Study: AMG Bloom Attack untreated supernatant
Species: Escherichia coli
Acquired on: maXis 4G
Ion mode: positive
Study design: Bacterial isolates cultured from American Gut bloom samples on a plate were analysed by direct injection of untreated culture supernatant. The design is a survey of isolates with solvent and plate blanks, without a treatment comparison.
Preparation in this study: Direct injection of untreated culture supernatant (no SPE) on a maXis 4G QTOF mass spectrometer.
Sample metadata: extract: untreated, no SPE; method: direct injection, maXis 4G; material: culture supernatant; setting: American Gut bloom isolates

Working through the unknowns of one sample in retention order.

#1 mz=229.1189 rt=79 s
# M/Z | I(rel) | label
229.1220 | 23 | 
212.1082 | 16 | 
211.1081 | 100 | C10H15N2O3+ loss of H2O
201.1255 | 7 | 
193.0855 | 3 | 
184.0877 | 4 | 
183.1549 | 3 | 
183.1160 | 6 | 
180.0179 | 3 | 
169.0975 | 26 | C8H13N2O2+ loss of C2H4O2
166.0828 | 3 | 
142.1022 | 7 | 
141.1039 | 51 | 
139.1126 | 3 | 
131.1173 | 3 | 
116.0708 | 14 | C5H10NO2+
113.1078 | 17 | C6H13N2+
113.0318 | 6 | 
112.0637 | 5 | 
96.0817 | 4 | C6H10N+
88.0431 | 8 | 
86.0967 | 20 | C5H12N+
85.0392 | 26 | C3H5N2O+
Best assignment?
C10H17N2O4+; most likely C10H16N2O4 as [M+H]+. No structure assigned. This scan alone may not settle the call.
Ranked candidates for C10H16N2O4 [M+H]+: CC(C)CC1NC(=O)C(CC(=O)O)NC1=O (19%); 2-(5-butan-2-yl-3,6-dioxopiperazin-2-yl)acetic acid, CCC(C)C1NC(=O)C(CC(=O)O)NC1=O (in silico) (3%); not listed (78%)

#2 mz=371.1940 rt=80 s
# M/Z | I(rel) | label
353.1765 | 4 | 
348.0574 | 4 | 
323.1955 | 4 | 
267.0989 | 3 | 
266.1447 | 3 | 
260.1621 | 5 | 
231.0248 | 5 | 
225.1237 | 12 | C11H17N2O3+
222.1232 | 4 | C11H16N3O2+
212.1076 | 4 | 
201.1254 | 4 | 
199.1770 | 6 | 
198.1322 | 5 | 
197.1299 | 31 | 
187.0921 | 4 | 
148.0813 | 10 | 
147.1094 | 4 | 
147.0767 | 100 | C5H11N2O3+
130.0508 | 57 | C5H8NO3+
129.1045 | 14 | 
129.0656 | 7 | C5H9N2O2+
128.1103 | 4 | 
110.0726 | 6 | 
101.0714 | 14 | C4H9N2O+
86.0973 | 26 | C5H12N+
85.0871 | 4 | 
84.0825 | 5 | 
84.0443 | 26 | C4H6NO+
What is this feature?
C16H27N4O6+; most likely C16H26N4O6 as [M+H]+. No structure assigned.
Ranked candidates for C16H26N4O6 [M+H]+: CC(C)CC(NC(=O)C1CCC(=O)N1)C(=O)NC(CCC(N)=O)C(=O)O (in silico) (7%); CCC(C)C(NC(=O)C1CCC(=O)N1)C(=O)NC(CCC(N)=O)C(=O)O (in silico) (5%); not listed (88%)

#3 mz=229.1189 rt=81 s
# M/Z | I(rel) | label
229.1184 | 16 | precursor
212.1119 | 10 | 
211.1082 | 100 | C10H15N2O3+ loss of H2O
201.1211 | 5 | 
170.1004 | 3 | 
169.0988 | 9 | 
166.0842 | 3 | 
158.1153 | 3 | 
141.1016 | 32 | C7H13N2O+ loss of C3H4O3
116.0698 | 9 | C5H10NO2+
113.1052 | 4 | 
113.0339 | 8 | C4H5N2O2+
86.0977 | 10 | 
85.0395 | 7 | C3H5N2O+
84.0802 | 4 | C5H10N+
Identity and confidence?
C10H17N2O4+; most likely C10H16N2O4 as [M+H]+. No structure assigned. This scan alone may not settle the call.
Ranked candidates for C10H16N2O4 [M+H]+: CC(C)CC1NC(=O)C(CC(=O)O)NC1=O (18%); not listed (82%)

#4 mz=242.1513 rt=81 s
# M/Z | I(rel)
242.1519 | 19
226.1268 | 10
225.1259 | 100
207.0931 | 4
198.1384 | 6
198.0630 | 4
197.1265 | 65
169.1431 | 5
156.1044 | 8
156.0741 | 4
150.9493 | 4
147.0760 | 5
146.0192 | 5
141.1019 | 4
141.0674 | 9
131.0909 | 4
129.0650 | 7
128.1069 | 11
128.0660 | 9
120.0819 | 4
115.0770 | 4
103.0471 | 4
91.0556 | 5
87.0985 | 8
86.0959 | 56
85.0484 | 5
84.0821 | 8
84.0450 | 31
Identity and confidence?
Ion formula probably C11H20N3O3+. This scan alone may not settle the call.

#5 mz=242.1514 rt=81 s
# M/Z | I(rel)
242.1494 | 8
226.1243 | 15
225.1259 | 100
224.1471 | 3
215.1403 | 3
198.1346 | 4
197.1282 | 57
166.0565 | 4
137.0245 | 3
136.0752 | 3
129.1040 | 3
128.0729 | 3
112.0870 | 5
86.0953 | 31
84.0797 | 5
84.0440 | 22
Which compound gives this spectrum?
Ion formula probably C11H20N3O3+. This scan alone may not settle the call.

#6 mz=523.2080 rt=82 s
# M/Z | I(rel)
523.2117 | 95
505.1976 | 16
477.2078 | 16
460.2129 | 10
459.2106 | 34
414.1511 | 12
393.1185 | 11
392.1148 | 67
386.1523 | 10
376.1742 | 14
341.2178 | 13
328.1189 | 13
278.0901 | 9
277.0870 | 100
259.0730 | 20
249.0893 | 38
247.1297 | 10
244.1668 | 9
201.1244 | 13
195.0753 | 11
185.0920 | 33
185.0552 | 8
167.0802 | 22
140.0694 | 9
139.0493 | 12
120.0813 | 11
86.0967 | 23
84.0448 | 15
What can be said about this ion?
Losses from the precursor: H2O to 505.1976. Fragments with one fitting formula: 120.0813 C8H10N+, 86.0967 C5H12N+, 84.0448 C4H6NO+. Possible markers: 86.0967 (leucine or isoleucine immonium), 84.0448 (glutamate or glutamine fragment).

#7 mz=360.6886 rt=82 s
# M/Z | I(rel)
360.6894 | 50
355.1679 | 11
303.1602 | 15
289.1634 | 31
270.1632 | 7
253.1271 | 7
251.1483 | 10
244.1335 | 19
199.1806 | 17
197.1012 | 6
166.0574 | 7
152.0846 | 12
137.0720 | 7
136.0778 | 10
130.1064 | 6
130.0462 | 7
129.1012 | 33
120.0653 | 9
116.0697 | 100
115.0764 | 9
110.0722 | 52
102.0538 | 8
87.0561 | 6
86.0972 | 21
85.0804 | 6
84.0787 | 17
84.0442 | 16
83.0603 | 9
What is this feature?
Fragments with one fitting formula: 120.0653 C4H10NO3+, 84.0442 C4H6NO+, 83.0603 C4H7N2+. Possible markers: 84.0442 (glutamate or glutamine fragment).

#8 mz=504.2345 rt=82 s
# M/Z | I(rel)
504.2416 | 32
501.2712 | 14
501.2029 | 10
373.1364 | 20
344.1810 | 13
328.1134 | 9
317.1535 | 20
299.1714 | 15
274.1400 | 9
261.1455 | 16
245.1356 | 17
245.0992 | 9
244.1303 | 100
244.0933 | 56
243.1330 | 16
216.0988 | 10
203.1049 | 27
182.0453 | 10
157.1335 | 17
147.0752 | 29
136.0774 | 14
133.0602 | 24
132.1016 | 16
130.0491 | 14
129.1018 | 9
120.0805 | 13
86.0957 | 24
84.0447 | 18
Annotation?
Fragments with one fitting formula: 157.1335 C8H17N2O+, 132.1016 C6H14NO2+, 120.0805 C8H10N+, 84.0447 C4H6NO+. Possible markers: 84.0447 (glutamate or glutamine fragment).

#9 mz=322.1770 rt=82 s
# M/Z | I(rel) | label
248.1528 | 4 | 
247.1448 | 12 | C14H19N2O2+ loss of C2H5NO2
224.1099 | 4 | 
223.1091 | 43 | 
220.1528 | 7 | 
219.1499 | 58 | C13H19N2O+
129.1035 | 4 | 
121.0826 | 6 | 
120.0814 | 100 | C8H10N+
86.0963 | 7 | C5H12N+
84.0812 | 3 | 
Identity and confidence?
Likely Val-Phe-Gly, CC(C)C(N)C(=O)NC(Cc1ccccc1)C(=O)NCC(=O)O or a close isomer (C16H23N3O4, [M+H]+).
Ranked candidates for C16H23N3O4 [M+H]+: Val-Phe-Gly, CC(C)C(N)C(=O)NC(Cc1ccccc1)C(=O)NCC(=O)O (77%); not listed (23%)

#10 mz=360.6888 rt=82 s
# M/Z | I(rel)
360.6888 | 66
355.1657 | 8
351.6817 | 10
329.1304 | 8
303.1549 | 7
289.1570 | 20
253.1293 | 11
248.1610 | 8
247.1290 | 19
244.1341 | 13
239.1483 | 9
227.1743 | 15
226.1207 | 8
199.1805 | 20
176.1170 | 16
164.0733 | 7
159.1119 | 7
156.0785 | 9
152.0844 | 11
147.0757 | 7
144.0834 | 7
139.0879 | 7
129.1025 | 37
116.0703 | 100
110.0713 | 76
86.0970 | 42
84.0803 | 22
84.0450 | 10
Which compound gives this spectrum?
Fragments with one fitting formula: 129.1025 C6H13N2O+, 116.0703 C5H10NO2+, 110.0713 C5H8N3+, 86.0970 C5H12N+, 84.0450 C4H6NO+. Possible markers: 110.0713 (histidine immonium), 86.0970 (leucine or isoleucine immonium).

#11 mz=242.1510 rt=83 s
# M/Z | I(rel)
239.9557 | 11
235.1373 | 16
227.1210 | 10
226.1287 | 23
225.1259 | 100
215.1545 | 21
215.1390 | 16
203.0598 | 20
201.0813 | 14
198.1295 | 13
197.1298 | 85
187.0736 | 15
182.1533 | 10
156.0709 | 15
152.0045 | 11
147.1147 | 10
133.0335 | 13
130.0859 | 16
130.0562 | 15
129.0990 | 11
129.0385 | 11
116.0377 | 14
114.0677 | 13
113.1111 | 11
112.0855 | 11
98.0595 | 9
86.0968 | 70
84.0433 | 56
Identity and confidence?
Ion formula probably C11H20N3O3+. This scan alone may not settle the call.

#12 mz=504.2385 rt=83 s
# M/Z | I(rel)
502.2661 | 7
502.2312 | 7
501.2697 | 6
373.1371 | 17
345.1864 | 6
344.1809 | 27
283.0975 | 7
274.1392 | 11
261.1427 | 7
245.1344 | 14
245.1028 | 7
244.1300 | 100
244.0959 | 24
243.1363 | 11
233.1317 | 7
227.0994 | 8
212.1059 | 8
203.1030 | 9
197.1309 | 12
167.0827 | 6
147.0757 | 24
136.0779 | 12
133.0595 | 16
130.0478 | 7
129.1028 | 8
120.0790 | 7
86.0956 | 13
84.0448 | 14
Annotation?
Fragments with one fitting formula: 129.1028 C6H13N2O+, 84.0448 C4H6NO+.

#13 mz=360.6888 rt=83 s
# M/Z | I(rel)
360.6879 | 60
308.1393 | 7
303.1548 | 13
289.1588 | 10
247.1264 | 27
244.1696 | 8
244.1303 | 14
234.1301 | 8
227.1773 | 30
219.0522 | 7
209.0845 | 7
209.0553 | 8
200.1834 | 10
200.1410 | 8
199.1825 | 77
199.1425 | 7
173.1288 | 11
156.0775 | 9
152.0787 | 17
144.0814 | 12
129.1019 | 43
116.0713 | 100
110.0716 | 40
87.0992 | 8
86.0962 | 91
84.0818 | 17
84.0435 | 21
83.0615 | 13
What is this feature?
Fragments with one fitting formula: 144.0814 C10H10N+, 129.1019 C6H13N2O+, 110.0716 C5H8N3+, 86.0962 C5H12N+. Possible markers: 110.0716 (histidine immonium), 86.0962 (leucine or isoleucine immonium).

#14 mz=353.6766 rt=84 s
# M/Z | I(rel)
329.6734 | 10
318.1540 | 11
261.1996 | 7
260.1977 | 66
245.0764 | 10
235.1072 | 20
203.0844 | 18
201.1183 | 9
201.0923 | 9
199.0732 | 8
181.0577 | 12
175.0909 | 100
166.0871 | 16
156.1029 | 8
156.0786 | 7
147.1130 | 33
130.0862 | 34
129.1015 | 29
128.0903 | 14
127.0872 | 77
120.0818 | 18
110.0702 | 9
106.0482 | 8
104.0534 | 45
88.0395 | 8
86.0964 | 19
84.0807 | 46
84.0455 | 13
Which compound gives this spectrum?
Fragments with one fitting formula: 147.1130 C6H15N2O2+, 130.0862 C6H12NO2+, 127.0872 C6H11N2O+, 88.0395 C3H6NO2+, 86.0964 C5H12N+, 84.0807 C5H10N+. Possible markers: 86.0964 (leucine or isoleucine immonium), 84.0807 (lysine or pipecolate immonium).

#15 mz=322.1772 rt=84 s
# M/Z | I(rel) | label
322.1783 | 4 | precursor
248.1487 | 4 | 
247.1452 | 24 | C14H19N2O2+ loss of C2H5NO2
224.1127 | 8 | 
223.1089 | 70 | C11H15N2O3+ loss of C5H9NO
220.1538 | 8 | 
219.1502 | 73 | C13H19N2O+
121.0837 | 6 | 
120.0809 | 100 | C8H10N+
Best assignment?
Likely Val-Phe-Gly, CC(C)C(N)C(=O)NC(Cc1ccccc1)C(=O)NCC(=O)O or a close isomer (C16H23N3O4, [M+H]+). Likely class: Polypeptides.
Ranked candidates for C16H23N3O4 [M+H]+: Val-Phe-Gly, CC(C)C(N)C(=O)NC(Cc1ccccc1)C(=O)NCC(=O)O (79%); not listed (21%)

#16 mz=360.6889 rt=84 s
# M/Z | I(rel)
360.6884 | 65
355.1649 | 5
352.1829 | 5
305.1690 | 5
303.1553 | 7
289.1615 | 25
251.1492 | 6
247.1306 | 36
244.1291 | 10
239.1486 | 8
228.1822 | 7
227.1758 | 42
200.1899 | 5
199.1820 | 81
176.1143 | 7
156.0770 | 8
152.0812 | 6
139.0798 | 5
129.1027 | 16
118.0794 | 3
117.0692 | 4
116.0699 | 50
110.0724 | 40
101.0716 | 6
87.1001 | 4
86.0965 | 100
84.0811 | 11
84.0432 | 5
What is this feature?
Fragments with one fitting formula: 156.0770 C6H10N3O2+, 129.1027 C6H13N2O+, 101.0716 C4H9N2O+, 86.0965 C5H12N+, 84.0811 C5H10N+. Possible markers: 86.0965 (leucine or isoleucine immonium).

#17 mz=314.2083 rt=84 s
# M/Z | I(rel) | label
314.2098 | 21 | precursor
284.1612 | 3 | 
259.1278 | 3 | 
229.0596 | 3 | 
229.0226 | 3 | 
223.0749 | 3 | 
218.1652 | 5 | C13H20N3+ loss of C2H8O4
217.1576 | 18 | C13H19N3+•
198.1325 | 3 | 
197.1288 | 75 | C10H17N2O2+
186.0757 | 5 | C8H12NO4+
185.1211 | 5 | 
181.2106 | 4 | 
173.0908 | 8 | 
170.1374 | 10 | 
169.1331 | 100 | C9H17N2O+
149.0606 | 3 | 
148.0595 | 6 | 
142.0816 | 6 | 
135.0675 | 4 | 
130.0631 | 4 | 
129.1037 | 5 | 
111.0720 | 4 | 
110.0703 | 10 | 
91.0405 | 4 | 
86.0973 | 5 | C5H12N+
84.0805 | 5 | C5H10N+
84.0430 | 10 | 
What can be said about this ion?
Likely Pro-Val-Val, CC(C)C(NC(=O)C(NC(=O)C1CCCN1)C(C)C)C(=O)O or a close isomer (C15H27N3O4, [M+H]+). Likely class: Polypeptides.
Ranked candidates for C15H27N3O4 [M+H]+: Pro-Val-Val, CC(C)C(NC(=O)C(NC(=O)C1CCCN1)C(C)C)C(=O)O (75%); not listed (25%)

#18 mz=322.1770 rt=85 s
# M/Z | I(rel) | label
322.1775 | 5 | precursor
248.1497 | 4 | 
247.1452 | 26 | C14H19N2O2+ loss of C2H5NO2
224.1110 | 10 | 
223.1087 | 73 | C11H15N2O3+ loss of C5H9NO
220.1538 | 10 | 
219.1499 | 77 | C13H19N2O+
121.0840 | 8 | 
120.0808 | 100 | C8H10N+
Which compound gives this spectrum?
Likely Val-Phe-Gly, CC(C)C(N)C(=O)NC(Cc1ccccc1)C(=O)NCC(=O)O or a close isomer (C16H23N3O4, [M+H]+).
Ranked candidates for C16H23N3O4 [M+H]+: Val-Phe-Gly, CC(C)C(N)C(=O)NC(Cc1ccccc1)C(=O)NCC(=O)O (79%); not listed (21%)

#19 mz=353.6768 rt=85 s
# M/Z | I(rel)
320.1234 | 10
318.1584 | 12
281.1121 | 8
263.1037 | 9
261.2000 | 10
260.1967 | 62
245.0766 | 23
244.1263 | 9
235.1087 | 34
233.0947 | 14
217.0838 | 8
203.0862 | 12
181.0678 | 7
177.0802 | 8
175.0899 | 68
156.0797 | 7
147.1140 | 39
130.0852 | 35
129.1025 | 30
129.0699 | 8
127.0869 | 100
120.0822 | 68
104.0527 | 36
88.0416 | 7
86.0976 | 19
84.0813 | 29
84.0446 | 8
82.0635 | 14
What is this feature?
Fragments with one fitting formula: 129.1025 C6H13N2O+, 129.0699 C10H9+, 127.0869 C6H11N2O+, 84.0813 C5H10N+, 84.0446 C4H6NO+. Possible markers: 84.0813 (lysine or pipecolate immonium).
